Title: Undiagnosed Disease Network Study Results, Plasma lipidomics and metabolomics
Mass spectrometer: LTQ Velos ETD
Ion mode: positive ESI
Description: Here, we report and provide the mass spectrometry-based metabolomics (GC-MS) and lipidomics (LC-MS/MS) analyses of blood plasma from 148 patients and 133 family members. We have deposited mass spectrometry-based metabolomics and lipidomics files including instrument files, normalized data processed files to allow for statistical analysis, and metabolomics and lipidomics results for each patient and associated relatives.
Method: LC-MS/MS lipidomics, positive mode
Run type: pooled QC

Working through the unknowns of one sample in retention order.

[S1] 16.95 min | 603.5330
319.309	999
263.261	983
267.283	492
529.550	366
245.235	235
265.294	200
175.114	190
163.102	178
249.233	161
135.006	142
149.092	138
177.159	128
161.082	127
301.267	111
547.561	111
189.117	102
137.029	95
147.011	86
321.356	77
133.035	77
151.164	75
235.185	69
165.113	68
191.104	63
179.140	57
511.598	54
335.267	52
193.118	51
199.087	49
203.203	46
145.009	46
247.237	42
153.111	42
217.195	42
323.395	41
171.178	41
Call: Composition C39H71O4+; not identified further. A better scan would help confirm this. Much of the strong signal is not assigned to this ion.

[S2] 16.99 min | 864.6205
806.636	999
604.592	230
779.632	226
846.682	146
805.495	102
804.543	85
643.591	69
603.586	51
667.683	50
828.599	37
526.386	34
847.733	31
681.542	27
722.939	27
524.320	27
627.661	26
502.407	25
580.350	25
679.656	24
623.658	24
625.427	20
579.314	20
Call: Best ion formula, uncertain: C46H90NO11S+. A better scan would help confirm this.
Peaks: 603.586: C44H75+ | 806.636: C44H88NO11+ loss of C2H2S

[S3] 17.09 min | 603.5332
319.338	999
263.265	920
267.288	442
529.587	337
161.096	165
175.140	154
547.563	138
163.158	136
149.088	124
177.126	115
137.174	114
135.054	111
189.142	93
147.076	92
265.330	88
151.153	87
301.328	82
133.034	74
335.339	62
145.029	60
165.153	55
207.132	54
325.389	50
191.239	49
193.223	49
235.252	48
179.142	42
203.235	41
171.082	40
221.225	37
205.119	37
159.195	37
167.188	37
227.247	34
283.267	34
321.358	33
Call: Best ion formula, uncertain: C39H71O4+.

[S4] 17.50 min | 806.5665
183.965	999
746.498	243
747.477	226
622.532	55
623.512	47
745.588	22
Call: C46H81NO8P+; most likely C46H80NO8P as [M+H]+. No structure assigned.
Peaks: 183.965: C2H3NO7P+ | 622.532: C38H73NO3P+

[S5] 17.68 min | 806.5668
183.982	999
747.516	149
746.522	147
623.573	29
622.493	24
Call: Best ion formula, uncertain: C46H81NO8P+. A better scan would help confirm this. Much of the strong signal is not assigned to this ion.

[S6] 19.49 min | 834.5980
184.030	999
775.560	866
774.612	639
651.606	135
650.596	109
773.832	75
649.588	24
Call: Best ion formula, uncertain: C48H85NO8P+. A better scan would help confirm this.

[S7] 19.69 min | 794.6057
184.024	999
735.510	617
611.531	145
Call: Best ion formula, uncertain: C46H85NO7P+.

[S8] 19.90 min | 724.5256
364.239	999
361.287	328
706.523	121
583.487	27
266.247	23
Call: Best ion formula, uncertain: C41H75NO7P+. A better scan would help confirm this.
Peaks: 361.287: C20H42O3P+

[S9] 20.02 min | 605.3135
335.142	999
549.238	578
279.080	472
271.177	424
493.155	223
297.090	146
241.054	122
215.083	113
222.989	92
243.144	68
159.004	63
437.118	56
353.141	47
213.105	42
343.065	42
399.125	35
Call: Composition C33H51O6P2+; not identified further. A better scan would help confirm this.

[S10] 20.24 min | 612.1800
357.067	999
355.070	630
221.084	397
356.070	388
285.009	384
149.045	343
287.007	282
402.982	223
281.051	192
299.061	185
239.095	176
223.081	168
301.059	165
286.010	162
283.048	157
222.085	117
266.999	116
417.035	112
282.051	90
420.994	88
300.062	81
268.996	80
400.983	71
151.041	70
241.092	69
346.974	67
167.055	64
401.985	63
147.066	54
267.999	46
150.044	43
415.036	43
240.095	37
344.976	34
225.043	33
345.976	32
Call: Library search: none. Formula: undetermined. Low-mass fragments fit 149.045 C5H9O5+, 147.066 C6H11O4+.

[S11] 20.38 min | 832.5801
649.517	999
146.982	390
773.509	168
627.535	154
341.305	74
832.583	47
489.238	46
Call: Tentatively the lipid PC 38:4 (C46H84NO8P, [M+Na]+).
Peaks: 146.982: C2H5NaO4P+ | 341.305: C21H41O3+ | 489.238: C25H39NaO6P+ | 627.535: C41H71O4+ | 773.509: C43H75NaO8P+ loss of C3H9N | 832.583: C46H84NNaO8P+ (precursor)

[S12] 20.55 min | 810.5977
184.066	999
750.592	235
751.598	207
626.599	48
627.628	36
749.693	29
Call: Best ion formula, uncertain: C46H85NO8P+.

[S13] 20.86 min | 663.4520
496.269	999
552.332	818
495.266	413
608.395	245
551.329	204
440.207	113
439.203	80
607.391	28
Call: [M+H]+ of C42H63O4P, probably Tris(2,4-di-tert-butylphenyl)phosphate, CC(C)(C)c1ccc(OP(=O)(Oc2ccc(C(C)(C)C)cc2C(C)(C)C)Oc2ccc(C(C)(C)C)cc2C(C)(C)C)c(C(C)(C)C)c1.

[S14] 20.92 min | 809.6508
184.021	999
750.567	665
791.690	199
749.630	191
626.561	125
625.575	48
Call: Best ion formula, uncertain: C47H90N2O6P+. A better scan would help confirm this. Much of the strong signal is not assigned to this ion.

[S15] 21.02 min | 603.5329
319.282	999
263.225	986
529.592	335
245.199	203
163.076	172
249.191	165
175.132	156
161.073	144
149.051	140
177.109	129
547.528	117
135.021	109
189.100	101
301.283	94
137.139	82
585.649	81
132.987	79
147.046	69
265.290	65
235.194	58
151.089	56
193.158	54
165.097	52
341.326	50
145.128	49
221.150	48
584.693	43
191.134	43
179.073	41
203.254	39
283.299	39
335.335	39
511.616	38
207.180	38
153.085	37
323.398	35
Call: Best ion formula, uncertain: C39H71O4+.

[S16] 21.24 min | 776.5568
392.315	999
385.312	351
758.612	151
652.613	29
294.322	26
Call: Best ion formula, uncertain: C45H79NO7P+. Class: Glycerophospholipids. A better scan would help confirm this.
Peaks: 392.315: C24H42NO3+
